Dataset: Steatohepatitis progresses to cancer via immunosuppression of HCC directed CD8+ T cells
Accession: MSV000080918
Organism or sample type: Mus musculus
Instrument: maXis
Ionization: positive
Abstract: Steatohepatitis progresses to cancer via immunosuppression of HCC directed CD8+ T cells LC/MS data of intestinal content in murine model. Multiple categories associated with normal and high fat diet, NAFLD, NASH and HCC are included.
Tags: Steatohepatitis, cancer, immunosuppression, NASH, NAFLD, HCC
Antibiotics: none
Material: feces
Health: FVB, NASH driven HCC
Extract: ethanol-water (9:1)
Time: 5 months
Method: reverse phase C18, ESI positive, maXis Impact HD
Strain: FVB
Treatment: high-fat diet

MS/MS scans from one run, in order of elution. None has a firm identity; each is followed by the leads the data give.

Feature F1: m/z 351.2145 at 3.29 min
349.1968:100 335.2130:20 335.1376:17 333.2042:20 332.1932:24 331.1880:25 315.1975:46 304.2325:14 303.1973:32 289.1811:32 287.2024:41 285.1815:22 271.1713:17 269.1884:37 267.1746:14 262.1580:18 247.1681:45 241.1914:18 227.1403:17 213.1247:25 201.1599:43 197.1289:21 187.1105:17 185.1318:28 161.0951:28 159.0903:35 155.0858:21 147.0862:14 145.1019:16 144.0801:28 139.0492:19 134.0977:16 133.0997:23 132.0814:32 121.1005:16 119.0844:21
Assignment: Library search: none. No confident formula. Mass differences fit H2O to 333.2042. Small ions: 155.0858 C12H11+, 145.1019 C11H13+, 144.0801 C10H10N+, 132.0814 C9H10N+, 121.1005 C9H13+.

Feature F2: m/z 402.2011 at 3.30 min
402.2023:25[C21H28N3O5+ precursor] 400.2228:23 400.1749:9 387.2509:5 385.2011:6 384.1801:6 369.1920:6 365.2097:5 358.1785:8 324.1094:5 321.2972:6 301.1770:6 295.1835:7 288.1438:7 287.1388:36[C16H19N2O3+] 277.1830:5 259.1441:12[C15H19N2O2+] 256.0977:12 255.0971:11[C11H15N2O5+] 247.1014:5 229.0938:5 213.0923:8 171.1180:5 171.0870:6 161.1353:5 158.1179:5[C8H16NO2+] 143.1178:9[C7H15N2O+] 141.0743:15 140.0699:100[C7H10NO2+] 133.1045:9 124.0576:5 123.0570:9 121.0642:6[C8H9O+] 120.0798:13[C8H10N+] 116.0719:27 112.0749:40[C6H10NO+]
Assignment: Ion formula probably C21H28N3O5+. Confidence 0.64.
Candidates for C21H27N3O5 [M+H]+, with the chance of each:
0.11 CC(=O)N1CCCC1C(=O)NC(Cc1ccccc1)C(=O)N1CCCC1C(=O)O (in silico)
0.89 something else

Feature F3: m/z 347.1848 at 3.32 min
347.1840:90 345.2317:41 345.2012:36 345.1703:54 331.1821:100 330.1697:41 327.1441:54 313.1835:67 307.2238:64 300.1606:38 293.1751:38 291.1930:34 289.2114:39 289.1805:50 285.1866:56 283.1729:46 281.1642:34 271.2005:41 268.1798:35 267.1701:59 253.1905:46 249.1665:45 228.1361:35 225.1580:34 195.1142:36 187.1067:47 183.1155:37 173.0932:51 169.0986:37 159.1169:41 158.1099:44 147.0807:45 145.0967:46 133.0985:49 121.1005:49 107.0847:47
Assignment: Ion formula probably C20H27O5+. Some main peaks are unassigned, so the spectrum may be mixed.

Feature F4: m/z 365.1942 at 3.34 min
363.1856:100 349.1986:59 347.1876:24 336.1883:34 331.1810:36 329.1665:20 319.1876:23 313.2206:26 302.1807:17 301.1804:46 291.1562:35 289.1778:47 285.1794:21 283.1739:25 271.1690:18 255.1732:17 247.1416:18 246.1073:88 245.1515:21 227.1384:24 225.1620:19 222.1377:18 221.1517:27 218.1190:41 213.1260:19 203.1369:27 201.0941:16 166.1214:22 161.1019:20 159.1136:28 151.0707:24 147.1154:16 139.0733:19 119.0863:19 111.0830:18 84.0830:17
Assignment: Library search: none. No confident formula. Mass differences fit CH2O2 to 319.1876, CH2O2 + H2O to 301.1804. Small ions: 119.0863 C9H11+.

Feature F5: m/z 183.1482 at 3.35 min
183.1485:82[C10H19N2O+ precursor] 166.0897:6 159.9688:13 159.0676:5 158.1537:6 157.1394:10 156.1369:100[C9H18NO+ (loss of HCN)] 149.0540:5 137.0952:6[C9H13O+ (loss of CH6N2)] 137.0561:7 136.0449:4 123.0793:4[C8H11O+ (loss of C2H8N2)] 122.0717:5 114.0609:7 113.9594:6 99.0822:5 97.9652:5
Assignment: Ion formula probably C10H19N2O+. Confidence 0.60.

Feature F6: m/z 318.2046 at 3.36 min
318.2055:85[C19H28NO3+ precursor] 316.1479:6 301.1939:22 300.1933:100[C19H26NO2+ (loss of H2O)] 299.2043:9 299.1348:9 285.1600:6 283.1477:5 282.1547:6 267.1931:8 266.1119:5 264.1690:8 256.1920:11 247.1744:5 246.1605:6 238.1576:7[C17H20N+ (loss of C2H8O3)] 229.1601:9 217.1509:5 216.1114:5 205.0861:5[C12H13O3+] 198.1233:15 197.1216:7 195.1181:5 184.1101:5[C13H14N+] 175.1035:5 173.0978:10 170.1012:9 145.0968:5 140.1402:6 139.0730:6 137.0566:5 135.1164:7[C10H15+] 132.0849:5 130.0649:5[C9H8N+] 115.0538:6[C9H7+] 107.0832:11
Assignment: Ion formula probably C19H28NO3+. Confidence 0.83.

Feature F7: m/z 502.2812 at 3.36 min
502.2869:18[C25H44NO7S+ precursor] 500.3435:9 500.2038:19 499.3115:14 485.2710:19 484.2672:30[C25H42NO6S+ (loss of H2O)] 484.1992:10 468.2626:9 467.2686:25 466.2626:100[C25H40NO5S+ (loss of 2 H2O)] 449.2191:11 448.2503:22[C25H38NO4S+ (loss of 3 H2O)] 427.7602:9 378.1624:22 342.2476:10[C19H36NO2S+] 341.2416:15 324.2448:10 323.2349:20[C23H31O+] 305.2194:12 303.1651:9 281.2281:10[C18H33S+] 265.1651:9[C12H25O6+] 229.1537:26 227.1402:10 216.0643:13[C12H10NO3+] 203.0438:16 197.1309:13[C15H17+] 181.1035:9[C11H17S+] 180.0981:10 175.1115:15[C12H15O+] 161.1335:10 159.1133:11 143.0840:11[C11H11+] 126.0222:48[C2H8NO3S+] 86.0971:14[C5H12N+] 80.0460:9
Assignment: Ion formula probably C25H44NO7S+. Likely class: Steroids and steroid derivatives. Confidence 0.83.
Candidates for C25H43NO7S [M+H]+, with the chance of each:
0.08 CC12CCC(O)CC1CC(O)C1C2CC(O)C2(C)C(CCCC(=O)NCCS(=O)(=O)O)CCC12
0.07 CC(CC(=O)NCCS(=O)(=O)O)C1CCC2C3C(O)CC4CC(O)CCC4(C)C3CC(O)C12C
0.85 something else

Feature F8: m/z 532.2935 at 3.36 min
532.2877:44[C26H46NO8S+ precursor] 530.3633:12 530.2913:26 529.3076:12 529.2545:12 515.2765:9 514.2797:21[C26H44NO7S+ (loss of H2O)] 497.2722:8 496.2731:100[C26H42NO6S+ (loss of 2 H2O)] 479.2733:15 478.2625:61[C26H40NO5S+ (loss of 3 H2O)] 461.2492:11 460.2493:53[C26H38NO4S+ (loss of H8O4)] 417.2259:10 354.2442:17 353.2426:11 336.2441:10 335.2307:28 270.1857:15 269.1593:8[C11H25O7+] 253.1604:8[C15H25OS+] 240.0938:10 237.1602:11 229.1549:11 213.1229:19 211.1394:9 209.1302:8[C16H17+] 208.0608:39[C10H10NO4+] 196.0192:8 187.1045:10 185.1589:8 183.1200:8[C11H19S+] 171.1179:9 164.1084:8[C7H18NOS+] 159.1170:8[C12H15+] 126.0212:27[C2H8NO3S+]
Assignment: C26H46NO8S+; most likely C26H45NO8S as [M+H]+. No structure assigned. Likely class: Steroids and steroid derivatives. A better scan would help confirm this. Confidence 0.87.

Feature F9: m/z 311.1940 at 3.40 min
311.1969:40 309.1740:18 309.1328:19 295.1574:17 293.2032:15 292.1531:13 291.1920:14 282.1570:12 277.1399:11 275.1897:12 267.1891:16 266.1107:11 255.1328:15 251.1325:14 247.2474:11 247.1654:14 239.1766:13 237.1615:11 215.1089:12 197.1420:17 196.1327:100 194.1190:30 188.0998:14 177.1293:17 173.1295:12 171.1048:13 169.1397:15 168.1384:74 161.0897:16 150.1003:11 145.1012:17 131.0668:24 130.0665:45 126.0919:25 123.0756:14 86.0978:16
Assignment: Ion formula probably C16H27N2O4+. A better scan would help confirm this.

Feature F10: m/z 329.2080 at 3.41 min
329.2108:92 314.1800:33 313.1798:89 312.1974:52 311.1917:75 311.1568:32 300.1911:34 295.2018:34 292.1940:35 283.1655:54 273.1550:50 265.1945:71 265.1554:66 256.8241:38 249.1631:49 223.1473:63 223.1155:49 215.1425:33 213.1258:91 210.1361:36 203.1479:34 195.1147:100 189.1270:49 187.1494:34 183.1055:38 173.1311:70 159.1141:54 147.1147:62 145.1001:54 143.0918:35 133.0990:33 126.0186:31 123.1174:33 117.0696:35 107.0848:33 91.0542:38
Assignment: Ion formula probably C21H29O3+.

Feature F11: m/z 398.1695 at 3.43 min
398.1687:59[C21H24N3O5+ precursor] 283.1066:28[C16H15N2O3+] 256.1144:7 255.1109:41[C15H15N2O2+] 228.1189:10 227.1165:100[C14H15N2O+] 214.1261:6 213.1218:42[C10H17N2O3+] 209.1035:8 158.0598:5[C10H8NO+] 130.0646:6[C9H8N+]
Assignment: C21H24N3O5+; most likely C21H23N3O5 as [M+H]+. No structure assigned. Confidence 0.84.
Candidates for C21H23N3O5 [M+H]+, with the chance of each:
0.21 O=C(Cc1c[nH]c2ccccc12)C(=O)N1CCCC1C(=O)N1CCCC1C(=O)O (in silico)
0.79 something else

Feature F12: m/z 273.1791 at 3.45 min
273.1775:100[C13H25N2O4+ precursor] 257.0423:8 256.1938:17 255.2090:8 255.1690:64[C13H23N2O3+ (loss of H2O)] 254.1800:9 251.1031:11 238.1562:28 237.1574:97[C13H21N2O2+ (loss of 2 H2O)] 228.0997:9 221.1100:8 212.1718:10 208.0909:9 200.0424:17 194.1549:16 186.1464:31 177.0896:10[C11H13O2+ (loss of C2H12N2O2)] 175.9493:9 171.0850:12 169.0809:10 168.1377:63[C10H18NO+] 159.0820:9 151.0764:9 149.1319:15[C11H17+] 147.0499:9 142.0839:23 139.1110:10[C9H15O+] 137.1007:10 135.1218:11 134.1007:15 132.1010:30[C6H14NO2+] 129.0495:8 124.0866:12 121.1006:8[C9H13+] 116.0657:9 86.0963:23[C5H12N+]
Assignment: Ion formula probably C13H25N2O4+. A better scan would help confirm this. Confidence 0.70.

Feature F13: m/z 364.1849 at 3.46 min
364.1855:100[C18H26N3O5+ precursor] 362.1969:4 349.1977:6 347.1842:13 337.1955:14 336.1915:91[C17H26N3O4+ (loss of CO)] 331.1897:7 329.2170:5 320.1962:10[C17H26N3O3+ (loss of CO2)] 308.1228:6[C14H18N3O5+ (loss of C4H8)] 292.2020:16[C16H26N3O2+ (loss of C2O3)] 285.1798:9 267.1292:8 251.1373:4[C13H19N2O3+] 249.1218:12[C13H17N2O3+] 240.1238:5[C12H18NO4+] 239.1388:18[C12H19N2O3+] 223.1422:17[C12H19N2O2+] 222.1313:5 221.1269:17[C12H17N2O2+] 212.1285:9[C11H18NO3+] 211.1414:6 211.0687:5 207.1160:10[C16H15+] 195.1488:11[C11H19N2O+] 194.1326:5 193.1344:20[C11H17N2O+] 183.1162:6[C14H15+] 183.0738:8 179.1147:4 159.1133:5[C7H15N2O2+] 154.0470:5 153.1400:5 125.0702:5[C6H9N2O+] 116.0696:11[C5H10NO2+] 110.0592:16[C6H8NO+]
Assignment: Ion formula probably C18H26N3O5+. A better scan would help confirm this. Confidence 0.88.

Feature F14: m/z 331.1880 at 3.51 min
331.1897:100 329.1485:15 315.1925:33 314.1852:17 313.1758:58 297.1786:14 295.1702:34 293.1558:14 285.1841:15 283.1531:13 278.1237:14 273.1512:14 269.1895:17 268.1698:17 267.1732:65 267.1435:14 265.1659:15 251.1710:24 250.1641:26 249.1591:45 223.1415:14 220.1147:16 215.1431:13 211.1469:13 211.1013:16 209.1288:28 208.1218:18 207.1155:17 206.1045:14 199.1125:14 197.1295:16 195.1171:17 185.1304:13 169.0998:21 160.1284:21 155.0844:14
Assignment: C20H27O4+; most likely C20H26O4 as [M+H]+. No structure assigned.

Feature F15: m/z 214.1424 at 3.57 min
214.1429:100[C11H20NO3+ precursor] 168.1379:11[C10H18NO+ (loss of CH2O2)] 117.0750:3 116.0701:62[C5H10NO2+ (loss of C6H10O)] 99.0818:4 81.0710:5
Assignment: C11H20NO3+; most likely C11H19NO3 as [M+H]+. No structure assigned. Likely class: Carboxylic acids and derivatives. A better scan would help confirm this. Confidence 0.93.
